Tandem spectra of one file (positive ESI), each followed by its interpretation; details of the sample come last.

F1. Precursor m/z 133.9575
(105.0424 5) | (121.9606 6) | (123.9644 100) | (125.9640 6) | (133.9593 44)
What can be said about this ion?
Likely inorganic or metal-containing ion. Confidence 0.65. RT 10.0 min.

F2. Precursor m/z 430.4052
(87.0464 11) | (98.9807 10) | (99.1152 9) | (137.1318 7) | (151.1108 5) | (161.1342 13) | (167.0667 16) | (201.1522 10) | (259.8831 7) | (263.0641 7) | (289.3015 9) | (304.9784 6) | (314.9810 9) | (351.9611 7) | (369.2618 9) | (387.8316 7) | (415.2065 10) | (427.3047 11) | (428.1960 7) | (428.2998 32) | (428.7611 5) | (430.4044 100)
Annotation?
Best ion formula, uncertain: C29H52NO+. A better scan would help confirm this. RT 9.9 min.

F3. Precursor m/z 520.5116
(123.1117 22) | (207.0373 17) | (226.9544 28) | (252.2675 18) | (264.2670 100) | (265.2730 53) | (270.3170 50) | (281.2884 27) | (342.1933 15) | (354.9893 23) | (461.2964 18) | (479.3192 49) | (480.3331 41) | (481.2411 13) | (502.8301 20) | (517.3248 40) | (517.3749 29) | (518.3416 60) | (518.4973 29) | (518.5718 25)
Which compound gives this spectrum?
The ion is C34H66NO2+. A better scan would help confirm this. Much of the strong signal is not assigned to this ion. RT 9.9 min.

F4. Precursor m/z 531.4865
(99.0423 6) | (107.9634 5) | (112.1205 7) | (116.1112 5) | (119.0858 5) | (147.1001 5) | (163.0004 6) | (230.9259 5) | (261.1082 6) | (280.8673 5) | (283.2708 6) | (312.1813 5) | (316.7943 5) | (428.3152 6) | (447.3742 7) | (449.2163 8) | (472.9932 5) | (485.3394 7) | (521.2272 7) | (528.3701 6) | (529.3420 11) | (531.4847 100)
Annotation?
Best ion formula, uncertain: C32H64N2NaO2+. Another ion of the same compound would help confirm this. RT 9.7 min.

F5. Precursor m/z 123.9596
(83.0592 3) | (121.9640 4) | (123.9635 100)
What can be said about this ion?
Likely inorganic or metal-containing ion. A better scan would help confirm this. Confidence 0.71. RT 10.0 min.

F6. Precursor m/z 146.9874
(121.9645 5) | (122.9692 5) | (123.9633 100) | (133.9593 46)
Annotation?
Likely inorganic or metal-containing ion. Confidence 0.80. RT 10.2 min.

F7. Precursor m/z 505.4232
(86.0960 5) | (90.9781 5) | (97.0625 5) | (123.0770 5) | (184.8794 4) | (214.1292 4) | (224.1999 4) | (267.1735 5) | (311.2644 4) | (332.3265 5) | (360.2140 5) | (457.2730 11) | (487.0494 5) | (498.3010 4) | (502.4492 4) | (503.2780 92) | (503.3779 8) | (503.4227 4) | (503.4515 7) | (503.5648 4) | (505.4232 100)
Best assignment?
Best ion formula, uncertain: C30H58NaO4+. Another ion of the same compound would help confirm this. RT 9.6 min.

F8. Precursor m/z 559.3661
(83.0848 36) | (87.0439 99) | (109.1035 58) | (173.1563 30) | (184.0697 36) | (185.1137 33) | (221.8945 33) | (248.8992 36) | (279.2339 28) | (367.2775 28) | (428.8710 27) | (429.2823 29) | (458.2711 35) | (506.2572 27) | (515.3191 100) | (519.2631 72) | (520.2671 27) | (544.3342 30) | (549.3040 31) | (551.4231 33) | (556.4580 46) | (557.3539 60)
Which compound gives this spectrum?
Small ions: 87.0439 C4H7O2+, 83.0848 C6H11+. RT 10.1 min.

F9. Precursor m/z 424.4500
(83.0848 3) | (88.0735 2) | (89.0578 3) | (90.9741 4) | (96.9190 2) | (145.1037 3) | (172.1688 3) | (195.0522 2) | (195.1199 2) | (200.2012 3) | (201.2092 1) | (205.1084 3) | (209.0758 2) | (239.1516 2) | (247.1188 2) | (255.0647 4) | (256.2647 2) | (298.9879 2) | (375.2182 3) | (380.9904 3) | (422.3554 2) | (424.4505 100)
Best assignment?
Best ion formula, uncertain: C28H58NO+. A better scan would help confirm this. RT 10.0 min.

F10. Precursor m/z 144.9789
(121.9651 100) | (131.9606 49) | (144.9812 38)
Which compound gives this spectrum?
Likely inorganic or metal-containing ion. A better scan would help confirm this. Confidence 0.70. RT 10.0 min.

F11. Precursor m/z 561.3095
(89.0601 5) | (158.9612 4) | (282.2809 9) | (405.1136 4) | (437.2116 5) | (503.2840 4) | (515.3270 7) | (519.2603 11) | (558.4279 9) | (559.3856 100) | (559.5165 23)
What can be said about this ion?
Precursor loses C3H6 to 519.2603. Small ions: 89.0601 C4H9O2+. RT 10.2 min.

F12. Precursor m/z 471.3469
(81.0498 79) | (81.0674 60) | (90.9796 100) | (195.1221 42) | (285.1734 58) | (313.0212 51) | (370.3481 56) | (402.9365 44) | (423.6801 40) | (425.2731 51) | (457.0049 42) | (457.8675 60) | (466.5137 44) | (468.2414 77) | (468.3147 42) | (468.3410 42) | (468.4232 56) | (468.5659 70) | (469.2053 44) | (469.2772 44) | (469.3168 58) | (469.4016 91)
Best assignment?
Best ion formula, uncertain: C30H47O4+. A better scan would help confirm this. RT 10.1 min.

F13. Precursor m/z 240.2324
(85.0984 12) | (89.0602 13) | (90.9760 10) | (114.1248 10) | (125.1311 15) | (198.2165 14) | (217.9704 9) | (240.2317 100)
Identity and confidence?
Best ion formula, uncertain: C15H30NO+. RT 9.8 min.

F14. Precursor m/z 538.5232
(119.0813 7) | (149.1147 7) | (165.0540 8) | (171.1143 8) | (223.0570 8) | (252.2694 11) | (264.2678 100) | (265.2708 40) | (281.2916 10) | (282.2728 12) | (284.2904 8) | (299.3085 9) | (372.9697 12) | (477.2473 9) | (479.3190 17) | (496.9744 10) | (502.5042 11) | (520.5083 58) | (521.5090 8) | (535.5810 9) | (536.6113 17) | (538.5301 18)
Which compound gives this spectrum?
Precursor loses H2O to 520.5083. RT 9.9 min.

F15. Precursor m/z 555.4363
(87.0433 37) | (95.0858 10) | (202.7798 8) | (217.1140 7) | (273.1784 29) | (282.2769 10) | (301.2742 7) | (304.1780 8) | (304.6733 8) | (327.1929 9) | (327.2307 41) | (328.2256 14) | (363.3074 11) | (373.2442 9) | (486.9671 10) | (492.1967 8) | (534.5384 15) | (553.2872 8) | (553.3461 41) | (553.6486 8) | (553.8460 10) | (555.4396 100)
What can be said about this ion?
Small ions: 95.0858 C7H11+, 87.0433 C4H7O2+. RT 10.2 min.

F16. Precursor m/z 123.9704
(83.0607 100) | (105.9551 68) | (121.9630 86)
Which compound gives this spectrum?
Likely inorganic or metal-containing ion. Confidence 0.80. RT 10.2 min.

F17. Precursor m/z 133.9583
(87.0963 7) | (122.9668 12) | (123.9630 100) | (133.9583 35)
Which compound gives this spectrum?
Likely inorganic or metal-containing ion. A better scan would help confirm this. Confidence 0.57. RT 9.6 min.

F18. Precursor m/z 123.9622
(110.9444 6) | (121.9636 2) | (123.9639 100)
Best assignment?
Likely inorganic or metal-containing ion. A better scan would help confirm this. Confidence 0.71. RT 10.3 min.

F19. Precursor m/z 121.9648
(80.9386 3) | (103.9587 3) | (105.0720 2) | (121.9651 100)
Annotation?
Likely inorganic or metal-containing ion. Confidence 0.80. RT 9.6 min.

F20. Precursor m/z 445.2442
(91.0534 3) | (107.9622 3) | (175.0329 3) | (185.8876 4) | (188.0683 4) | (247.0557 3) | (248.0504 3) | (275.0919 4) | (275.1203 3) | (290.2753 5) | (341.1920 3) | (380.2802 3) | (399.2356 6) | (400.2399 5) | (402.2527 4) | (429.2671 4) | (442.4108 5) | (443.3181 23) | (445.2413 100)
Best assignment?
Precursor loses CH2O2 to 399.2356. Small ions: 91.0534 C7H7+. RT 10.3 min.

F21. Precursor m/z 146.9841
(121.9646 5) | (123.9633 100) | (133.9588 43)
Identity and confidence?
Likely inorganic or metal-containing ion. Confidence 0.80. RT 10.2 min.

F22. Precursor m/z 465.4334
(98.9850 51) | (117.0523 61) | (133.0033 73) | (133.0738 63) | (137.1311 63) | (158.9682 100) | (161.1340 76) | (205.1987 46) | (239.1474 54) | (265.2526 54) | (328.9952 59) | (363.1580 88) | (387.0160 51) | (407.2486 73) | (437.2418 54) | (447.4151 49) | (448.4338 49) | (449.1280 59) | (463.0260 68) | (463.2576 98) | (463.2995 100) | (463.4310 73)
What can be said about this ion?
Best ion formula, uncertain: C30H57O3+. A better scan would help confirm this. Much of the strong signal is not assigned to this ion. RT 9.7 min.

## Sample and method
Species: Homo sapiens
MS platform: maXis impact HD
Method: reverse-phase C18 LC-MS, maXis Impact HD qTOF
Material: stool (fecal swab)
Extract: 90% ethanol-water
Title: American Gut Phase 1 - Metabolomics
Tags: human, stool, fecal, metabolome
MassIVE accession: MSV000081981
